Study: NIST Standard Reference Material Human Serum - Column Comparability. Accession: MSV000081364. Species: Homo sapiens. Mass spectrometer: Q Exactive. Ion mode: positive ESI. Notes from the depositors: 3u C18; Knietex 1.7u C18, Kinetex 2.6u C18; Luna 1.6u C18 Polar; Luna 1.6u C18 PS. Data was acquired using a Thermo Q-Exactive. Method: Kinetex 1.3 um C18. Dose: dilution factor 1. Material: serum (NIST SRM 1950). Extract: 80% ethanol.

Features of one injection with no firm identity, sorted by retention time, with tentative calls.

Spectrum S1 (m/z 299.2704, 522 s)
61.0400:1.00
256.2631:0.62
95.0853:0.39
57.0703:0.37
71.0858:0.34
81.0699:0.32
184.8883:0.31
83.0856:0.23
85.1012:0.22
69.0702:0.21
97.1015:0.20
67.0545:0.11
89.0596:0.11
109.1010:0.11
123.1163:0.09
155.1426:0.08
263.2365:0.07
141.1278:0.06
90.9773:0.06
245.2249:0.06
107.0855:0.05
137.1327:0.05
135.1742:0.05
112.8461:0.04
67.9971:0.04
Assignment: Ion C17H35N2O2+, likely [M+H]+ of C17H34N2O2; structure open. Confidence 0.88.
Chance of each structure for C17H34N2O2 [M+H]+: N-carbamoylhexadecanamide, CCCCCCCCCCCCCCCC(=O)NC(N)=O, p=0.27; other, p=0.73
Fragment ions: 256.2631: C16H34NO+ (HNCO lost); 155.1426: C10H19O+ (C7H16N2O lost); 141.1278: C9H17O+ (C8H18N2O lost); 137.1327: C10H17+ (C7H18N2O2 lost); 123.1163: C9H15+ (C8H20N2O2 lost); 109.1010: C8H13+ (C9H22N2O2 lost); 107.0855: C8H11+ (C9H24N2O2 lost); 97.1015: C7H13+; 95.0853: C7H11+; 85.1012: C6H13+; 83.0856: C6H11+; 81.0699: C6H9+; 71.0858: C5H11+; 69.0702: C5H9+; 67.0545: C5H7+; 57.0703: C4H9+

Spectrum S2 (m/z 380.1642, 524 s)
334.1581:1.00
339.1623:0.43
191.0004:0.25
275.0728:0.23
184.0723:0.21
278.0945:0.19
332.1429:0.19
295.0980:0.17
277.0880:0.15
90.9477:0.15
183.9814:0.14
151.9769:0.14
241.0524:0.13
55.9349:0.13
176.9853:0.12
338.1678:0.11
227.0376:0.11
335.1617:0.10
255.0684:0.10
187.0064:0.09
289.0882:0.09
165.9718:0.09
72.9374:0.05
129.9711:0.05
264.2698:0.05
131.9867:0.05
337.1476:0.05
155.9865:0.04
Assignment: Probably not a sample metabolite as such: iron adduct ion, FeC16H35NO3Cl+. Confidence 0.86.

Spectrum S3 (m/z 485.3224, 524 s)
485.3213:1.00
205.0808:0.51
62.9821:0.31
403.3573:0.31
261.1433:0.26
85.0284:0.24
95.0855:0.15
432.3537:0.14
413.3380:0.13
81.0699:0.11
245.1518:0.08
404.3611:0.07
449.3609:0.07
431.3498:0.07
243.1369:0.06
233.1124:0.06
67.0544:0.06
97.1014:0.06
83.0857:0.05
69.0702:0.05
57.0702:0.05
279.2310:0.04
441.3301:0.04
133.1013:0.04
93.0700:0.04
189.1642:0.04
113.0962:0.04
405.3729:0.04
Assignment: Fragments with one fitting formula: 133.1013 C10H13+, 113.0962 C7H13O+, 97.1014 C7H13+, 95.0855 C7H11+, 93.0700 C7H9+, 85.0284 C4H5O2+, 83.0857 C6H11+, 81.0699 C6H9+, 69.0702 C5H9+, 67.0544 C5H7+, 57.0702 C4H9+. Formula: undetermined. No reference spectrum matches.

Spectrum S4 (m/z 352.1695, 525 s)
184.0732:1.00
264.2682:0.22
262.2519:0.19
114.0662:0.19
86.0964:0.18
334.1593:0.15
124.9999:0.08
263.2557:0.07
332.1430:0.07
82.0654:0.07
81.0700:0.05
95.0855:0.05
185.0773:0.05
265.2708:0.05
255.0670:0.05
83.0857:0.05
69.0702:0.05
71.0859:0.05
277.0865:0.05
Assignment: Mass differences fit H2O to 334.1593. Fragments with one fitting formula: 114.0662 C4H8N3O+, 95.0855 C7H11+, 86.0964 C5H12N+, 82.0654 C5H8N+, 81.0700 C6H9+. Formula: undetermined. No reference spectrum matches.

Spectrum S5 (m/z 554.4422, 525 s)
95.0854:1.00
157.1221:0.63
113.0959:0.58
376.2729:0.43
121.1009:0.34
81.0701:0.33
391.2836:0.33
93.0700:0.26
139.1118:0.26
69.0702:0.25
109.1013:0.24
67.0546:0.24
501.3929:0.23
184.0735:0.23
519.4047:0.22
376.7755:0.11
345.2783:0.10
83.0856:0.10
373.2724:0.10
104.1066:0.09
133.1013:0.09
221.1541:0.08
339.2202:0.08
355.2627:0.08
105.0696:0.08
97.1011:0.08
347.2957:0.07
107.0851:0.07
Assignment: Mass differences fit H2O + NH3 to 519.4047. Fragments with one fitting formula: 157.1221 C9H17O2+, 139.1118 C9H15O+, 133.1013 C10H13+, 121.1009 C9H13+, 113.0959 C7H13O+, 109.1013 C8H13+, 107.0851 C8H11+, 105.0696 C8H9+, 104.1066 C5H14NO+, 97.1011 C7H13+, 95.0854 C7H11+, 93.0700 C7H9+, 83.0856 C6H11+, 81.0701 C6H9+, 69.0702 C5H9+, 67.0546 C5H7+. Formula: undetermined. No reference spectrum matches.

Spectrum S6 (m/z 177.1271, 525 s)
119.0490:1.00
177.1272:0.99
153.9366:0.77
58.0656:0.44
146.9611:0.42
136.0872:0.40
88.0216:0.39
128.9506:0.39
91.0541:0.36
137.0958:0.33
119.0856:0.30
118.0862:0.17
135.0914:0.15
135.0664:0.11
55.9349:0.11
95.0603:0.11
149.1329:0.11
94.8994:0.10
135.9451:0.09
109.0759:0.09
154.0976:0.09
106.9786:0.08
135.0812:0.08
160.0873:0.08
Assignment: Ion formula probably C12H17O+.

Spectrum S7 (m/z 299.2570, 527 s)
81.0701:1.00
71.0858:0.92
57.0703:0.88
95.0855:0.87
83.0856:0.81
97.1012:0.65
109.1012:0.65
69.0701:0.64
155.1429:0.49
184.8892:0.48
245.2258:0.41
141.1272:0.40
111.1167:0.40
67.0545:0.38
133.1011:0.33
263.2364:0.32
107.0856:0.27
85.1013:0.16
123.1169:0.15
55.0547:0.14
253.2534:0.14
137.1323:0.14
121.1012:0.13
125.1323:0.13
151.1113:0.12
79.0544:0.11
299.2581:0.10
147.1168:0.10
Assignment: Ion C18H35O3+, likely [M+H]+ of C18H34O3; structure open. Confidence 0.83.
Chance of each structure for C18H34O3 [M+H]+: 9-Oxooctadecanoic acid, CCCCCCCCCC(=O)CCCCCCCC(=O)O, p=0.30; 10-Oxooctadecanoic acid, CCCCCCCCC(=O)CCCCCCCCC(=O)O, p=0.05; FA 18:1+1O, CCCCCCCCC1OC1CCCCCCCC(=O)O, p=0.04; other, p=0.61
Fragment ions: 299.2581: C18H35O3+ precursor; 263.2364: C18H31O+ (2 H2O lost); 253.2534: C17H33O+ (CH2O2 lost); 245.2258: C18H29+ (3 H2O lost); 155.1429: C10H19O+ (C8H16O2 lost); 151.1113: C10H15O+ (C8H20O2 lost); 147.1168: C11H15+ (C7H20O3 lost); 141.1272: C9H17O+ (C9H18O2 lost); 137.1323: C10H17+ (C8H18O3 lost); 133.1011: C10H13+ (C8H22O3 lost); 125.1323: C9H17+ (C9H18O3 lost); 123.1169: C9H15+ (C9H20O3 lost); 121.1012: C9H13+ (C9H22O3 lost); 111.1167: C8H15+ (C10H20O3 lost); 109.1012: C8H13+ (C10H22O3 lost); 107.0856: C8H11+ (C10H24O3 lost); 97.1012: C7H13+; 95.0855: C7H11+; 85.1013: C6H13+; 83.0856: C6H11+; 81.0701: C6H9+; 79.0544: C6H7+; 71.0858: C5H11+; 69.0701: C5H9+; 67.0545: C5H7+; 57.0703: C4H9+; 55.0547: C4H7+

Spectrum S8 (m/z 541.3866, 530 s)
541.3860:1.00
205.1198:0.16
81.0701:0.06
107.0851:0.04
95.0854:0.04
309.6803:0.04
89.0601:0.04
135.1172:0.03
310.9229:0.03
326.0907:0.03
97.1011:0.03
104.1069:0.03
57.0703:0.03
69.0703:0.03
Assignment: Fragments with one fitting formula: 135.1172 C10H15+, 107.0851 C8H11+, 104.1069 C5H14NO+, 97.1011 C7H13+, 95.0854 C7H11+, 89.0601 C4H9O2+, 81.0701 C6H9+, 69.0703 C5H9+, 57.0703 C4H9+. Often a marker: 104.1069 (choline), 89.0601 (polyethylene glycol unit); isomers are possible. Formula: undetermined. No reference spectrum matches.

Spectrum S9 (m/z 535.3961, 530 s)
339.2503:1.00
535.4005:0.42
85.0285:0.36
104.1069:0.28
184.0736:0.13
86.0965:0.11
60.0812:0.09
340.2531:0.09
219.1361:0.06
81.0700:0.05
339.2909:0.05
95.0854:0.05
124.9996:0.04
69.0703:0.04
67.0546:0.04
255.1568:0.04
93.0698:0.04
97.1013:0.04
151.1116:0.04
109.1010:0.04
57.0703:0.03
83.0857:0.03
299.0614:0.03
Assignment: Fragments with one fitting formula: 104.1069 C5H14NO+, 86.0965 C5H12N+, 85.0285 C4H5O2+, 60.0812 C3H10N+. Often a marker: 104.1069 (choline), 85.0285 (the acylcarnitine marker); isomers are possible. Formula: undetermined. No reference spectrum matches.

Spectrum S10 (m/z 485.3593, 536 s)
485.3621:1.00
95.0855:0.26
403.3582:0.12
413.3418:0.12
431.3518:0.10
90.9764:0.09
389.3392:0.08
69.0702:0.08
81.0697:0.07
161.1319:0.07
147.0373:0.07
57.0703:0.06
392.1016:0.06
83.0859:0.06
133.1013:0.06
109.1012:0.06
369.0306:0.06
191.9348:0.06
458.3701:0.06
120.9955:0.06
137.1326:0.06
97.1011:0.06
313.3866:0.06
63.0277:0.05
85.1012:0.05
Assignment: Fragments with one fitting formula: 161.1319 C12H17+, 137.1326 C10H17+, 133.1013 C10H13+, 109.1012 C8H13+, 97.1011 C7H13+, 95.0855 C7H11+, 85.1012 C6H13+, 83.0859 C6H11+, 81.0697 C6H9+, 69.0702 C5H9+, 57.0703 C4H9+. Formula: undetermined. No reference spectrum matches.

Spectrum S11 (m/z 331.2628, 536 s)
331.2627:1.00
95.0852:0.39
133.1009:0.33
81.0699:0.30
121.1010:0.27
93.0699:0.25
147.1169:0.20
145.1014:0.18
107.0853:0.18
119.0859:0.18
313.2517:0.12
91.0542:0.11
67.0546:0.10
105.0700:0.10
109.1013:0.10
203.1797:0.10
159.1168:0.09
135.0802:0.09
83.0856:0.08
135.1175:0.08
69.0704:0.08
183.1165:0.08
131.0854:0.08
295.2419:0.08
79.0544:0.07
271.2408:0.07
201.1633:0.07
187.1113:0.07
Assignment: Tentatively the lipid FA 22:4;O (C22H36O3, [M+H-H2O]+). Confidence 0.78.
Fragment ions: 331.2627: C22H35O2+ precursor; 313.2517: C22H33O+ (H2O lost); 295.2419: C22H31+ (2 H2O lost); 271.2408: C20H31+ (C2H4O2 lost); 203.1797: C15H23+ (C7H12O2 lost); 201.1633: C15H21+ (C7H14O2 lost); 187.1113: C13H15O+ (C9H20O lost); 159.1168: C12H15+ (C10H20O2 lost); 147.1169: C11H15+ (C11H20O2 lost); 145.1014: C11H13+ (C11H22O2 lost); 135.1175: C10H15+ (C12H20O2 lost); 135.0802: C9H11O+ (C13H24O lost); 133.1009: C10H13+ (C12H22O2 lost); 131.0854: C10H11+; 121.1010: C9H13+; 119.0859: C9H11+; 109.1013: C8H13+; 107.0853: C8H11+; 105.0700: C8H9+; 95.0852: C7H11+; 93.0699: C7H9+; 91.0542: C7H7+; 83.0856: C6H11+; 81.0699: C6H9+; 79.0544: C6H7+; 69.0704: C5H9+; 67.0546: C5H7+

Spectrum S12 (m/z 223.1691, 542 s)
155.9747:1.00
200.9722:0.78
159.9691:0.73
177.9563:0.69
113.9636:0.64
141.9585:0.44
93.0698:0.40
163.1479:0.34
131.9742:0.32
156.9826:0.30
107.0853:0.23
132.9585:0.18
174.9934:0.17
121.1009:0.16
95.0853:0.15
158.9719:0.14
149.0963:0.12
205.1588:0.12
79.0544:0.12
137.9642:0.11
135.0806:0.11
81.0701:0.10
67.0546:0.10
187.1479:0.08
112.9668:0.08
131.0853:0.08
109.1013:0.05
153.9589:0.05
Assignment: Ion formula probably C14H23O2+. Some main peaks are unassigned, so the spectrum may be mixed.

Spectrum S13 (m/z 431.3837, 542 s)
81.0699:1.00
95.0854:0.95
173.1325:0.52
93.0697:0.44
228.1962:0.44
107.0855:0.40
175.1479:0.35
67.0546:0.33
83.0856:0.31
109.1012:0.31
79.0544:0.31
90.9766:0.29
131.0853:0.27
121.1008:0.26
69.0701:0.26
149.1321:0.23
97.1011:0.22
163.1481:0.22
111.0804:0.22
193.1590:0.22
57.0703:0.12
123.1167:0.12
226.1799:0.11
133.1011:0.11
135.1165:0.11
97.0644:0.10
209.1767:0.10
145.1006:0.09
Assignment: Formula candidates: C24H51N2O4+, score 0.61. Under C24H51N2O4+: main product ions: 228.1962 C13H26NO2+, 226.1799 C13H24NO2+, 193.1590 C13H21O+, 175.1479 C13H19+, 173.1325 C13H17+, 163.1481 C12H19+, 149.1321 C11H17+, 145.1006 C11H13+, 135.1165 C10H15+, 133.1011 C10H13+, 131.0853 C10H11+, 123.1167 C9H15+, 121.1008 C9H13+, 111.0804 C7H11O+, 109.1012 C8H13+, 107.0855 C8H11+, 97.1011 C7H13+, 97.0644 C6H9O+, 95.0854 C7H11+, 93.0697 C7H9+, 83.0856 C6H11+, 81.0699 C6H9+, 79.0544 C6H7+, 69.0701 C5H9+, 67.0546 C5H7+, 57.0703 C4H9+. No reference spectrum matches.

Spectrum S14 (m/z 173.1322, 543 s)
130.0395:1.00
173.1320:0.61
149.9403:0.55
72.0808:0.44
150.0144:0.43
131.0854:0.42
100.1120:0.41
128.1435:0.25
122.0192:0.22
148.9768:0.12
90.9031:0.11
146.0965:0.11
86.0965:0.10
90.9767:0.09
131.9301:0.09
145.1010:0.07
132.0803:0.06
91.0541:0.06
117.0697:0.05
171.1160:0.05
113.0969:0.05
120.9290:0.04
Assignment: The ion is C13H17+. Possibly formed in the source. Some main peaks are unassigned, so the spectrum may be mixed.

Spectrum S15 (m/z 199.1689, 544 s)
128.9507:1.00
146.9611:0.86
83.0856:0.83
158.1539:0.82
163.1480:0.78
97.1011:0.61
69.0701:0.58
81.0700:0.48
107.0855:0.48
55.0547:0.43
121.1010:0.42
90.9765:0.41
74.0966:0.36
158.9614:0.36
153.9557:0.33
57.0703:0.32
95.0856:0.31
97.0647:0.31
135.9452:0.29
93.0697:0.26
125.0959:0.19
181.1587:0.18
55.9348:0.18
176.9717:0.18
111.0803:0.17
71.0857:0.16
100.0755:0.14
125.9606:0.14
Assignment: The ion is C12H23O2+. Confidence 1.00.
Fragment ions: 181.1587: C12H21O+ (H2O lost); 163.1480: C12H19+ (2 H2O lost); 125.0959: C8H13O+ (C4H10O lost); 121.1010: C9H13+ (C3H10O2 lost); 111.0803: C7H11O+ (C5H12O lost); 107.0855: C8H11+ (C4H12O2 lost); 97.1011: C7H13+ (C5H10O2 lost); 97.0647: C6H9O+ (C6H14O lost); 95.0856: C7H11+ (C5H12O2 lost); 93.0697: C7H9+ (C5H14O2 lost); 83.0856: C6H11+ (C6H12O2 lost); 81.0700: C6H9+ (C6H14O2 lost); 71.0857: C5H11+ (C7H12O2 lost); 69.0701: C5H9+ (C7H14O2 lost); 57.0703: C4H9+ (C8H14O2 lost); 55.0547: C4H7+ (C8H16O2 lost)
